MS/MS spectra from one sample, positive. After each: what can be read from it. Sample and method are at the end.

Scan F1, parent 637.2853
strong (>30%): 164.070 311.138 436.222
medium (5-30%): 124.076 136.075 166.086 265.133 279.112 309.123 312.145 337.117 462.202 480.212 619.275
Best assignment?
Ion C33H41N4O9+, likely [M+H]+ of C33H40N4O9; structure open. Estimated probability 0.74. CE 27.5.
Annotated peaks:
  619.275: C33H39N4O8+
  480.212: C26H30N3O6+
  462.202: C26H28N3O5+
  436.222: C25H30N3O4+
  337.117: C19H17N2O4+
  312.145: C15H22NO6+
  311.138: C18H19N2O3+
  309.123: C18H17N2O3+
  279.112: C17H15N2O2+
  265.133: C17H17N2O+
  166.086: C9H12NO2+
  164.070: C9H10NO2+
  136.075: C8H10NO+
  124.076: C7H10NO+

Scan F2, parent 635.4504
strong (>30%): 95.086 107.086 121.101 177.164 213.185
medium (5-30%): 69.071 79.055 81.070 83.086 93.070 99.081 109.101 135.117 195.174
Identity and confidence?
Ranked ion formulas (unconfirmed): C37H63O8+ (97% of fragment height). If right, neutral C37H62O8, [M+H]+. If C37H63O8+: peaks explained: 213.185 C13H25O2+, 195.174 C13H23O+, 177.164 C13H21+, 135.117 C10H15+, 121.101 C9H13+, 109.101 C8H13+, 107.086 C8H11+, 99.081 C6H11O+, 95.086 C7H11+, 93.070 C7H9+, 83.086 C6H11+, 81.070 C6H9+, 79.055 C6H7+, 69.071 C5H9+. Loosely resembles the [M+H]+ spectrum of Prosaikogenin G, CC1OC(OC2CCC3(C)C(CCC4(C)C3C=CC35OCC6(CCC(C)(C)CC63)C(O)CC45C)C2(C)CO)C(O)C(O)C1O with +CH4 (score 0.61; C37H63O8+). CE 27.5.

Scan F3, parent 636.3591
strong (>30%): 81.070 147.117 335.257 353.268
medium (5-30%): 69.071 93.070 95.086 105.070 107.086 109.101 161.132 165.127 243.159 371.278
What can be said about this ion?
Ion C30H54NO13+, likely [M+NH4]+ of C30H50O13; structure open. Estimated probability 0.85. CE 27.5.
Annotated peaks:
  371.278: C21H39O5+
  353.268: C21H37O4+
  335.257: C21H35O3+
  243.159: C13H23O4+
  165.127: C11H17O+
  161.132: C12H17+
  147.117: C11H15+
  109.101: C8H13+
  107.086: C8H11+
  105.070: C8H9+
  95.086: C7H11+
  93.070: C7H9+
  81.070: C6H9+
  69.071: C5H9+

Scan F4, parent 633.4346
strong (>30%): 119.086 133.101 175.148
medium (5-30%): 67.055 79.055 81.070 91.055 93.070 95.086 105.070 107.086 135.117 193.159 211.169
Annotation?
Best ion formula, uncertain: C37H61O8+. Estimated probability 0.56. CE 27.5.
Annotated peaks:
  211.169: C13H23O2+
  193.159: C13H21O+
  175.148: C13H19+
  135.117: C10H15+
  133.101: C10H13+
  119.086: C9H11+
  107.086: C8H11+
  105.070: C8H9+
  95.086: C7H11+
  93.070: C7H9+
  91.055: C7H7+
  81.070: C6H9+
  79.055: C6H7+
  67.055: C5H7+

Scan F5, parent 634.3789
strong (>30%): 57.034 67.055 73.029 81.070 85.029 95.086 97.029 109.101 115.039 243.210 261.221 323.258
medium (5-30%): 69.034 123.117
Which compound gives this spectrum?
Best ion formula, uncertain: C31H56NO12+. Estimated probability 0.82. CE 27.5.
Annotated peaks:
  323.258: C20H35O3+
  261.221: C18H29O+
  243.210: C18H27+
  123.117: C9H15+
  115.039: C5H7O3+
  109.101: C8H13+
  97.029: C5H5O2+
  95.086: C7H11+
  85.029: C4H5O2+
  81.070: C6H9+
  73.029: C3H5O2+
  69.034: C4H5O+
  67.055: C5H7+
  57.034: C3H5O+

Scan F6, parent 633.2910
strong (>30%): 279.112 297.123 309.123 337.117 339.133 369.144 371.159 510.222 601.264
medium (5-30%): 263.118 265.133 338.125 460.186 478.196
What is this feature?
Tentatively C=CC1=C(C)C(Cc2[nH]c(C3c4[nH]c(CC5NC(=O)C(C)=C5CCO)c(C)c4C(=O)C3C(=O)OC)c(CCC(=O)O)c2C)NC1=O (C34H40N4O8, [M+H]+). Likely class: Tetrapyrroles and derivatives. Estimated probability 0.58. CE 27.5.
Annotated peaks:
  601.264: C33H37N4O7+
  510.222: C27H32N3O7+
  478.196: C26H28N3O6+
  460.186: C26H26N3O5+
  371.159: C20H23N2O5+
  369.144: C20H21N2O5+
  339.133: C19H19N2O4+
  338.125: C16H20NO7+
  337.117: C19H17N2O4+
  309.123: C18H17N2O3+
  297.123: C17H17N2O3+
  279.112: C17H15N2O2+
  263.118: C17H15N2O+
Ranked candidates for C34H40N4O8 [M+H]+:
  0.58 C=CC1=C(C)C(Cc2[nH]c(C3c4[nH]c(CC5NC(=O)C(C)=C5CCO)c(C)c4C(=O)C3C(=O)OC)c(CCC(=O)O)c2C)NC1=O
  0.42 something else

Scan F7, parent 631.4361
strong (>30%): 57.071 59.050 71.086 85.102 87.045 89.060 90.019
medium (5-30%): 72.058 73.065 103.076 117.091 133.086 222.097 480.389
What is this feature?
Small ions: 133.086 C6H13O3+, 117.091 C6H13O2+, 103.076 C5H11O2+, 89.060 C4H9O2+, 87.045 C4H7O2+, 85.102 C6H13+, 73.065 C4H9O+, 71.086 C5H11+. Commonly read as 133.086 (polyethylene glycol unit), 89.060 (polyethylene glycol unit), though other structures fit. CE 27.5.

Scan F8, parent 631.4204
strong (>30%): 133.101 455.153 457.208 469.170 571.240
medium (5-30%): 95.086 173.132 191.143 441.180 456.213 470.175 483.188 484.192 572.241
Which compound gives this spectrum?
Small ions: 173.132 C13H17+, 133.101 C10H13+, 95.086 C7H11+. CE 27.5.

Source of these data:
Source given for the study: Pithecellobium dulce
Instrument: Q Exactive
Project: Reference metabolome of Pithecellobium dulce, several tissues, redundant spectra removed
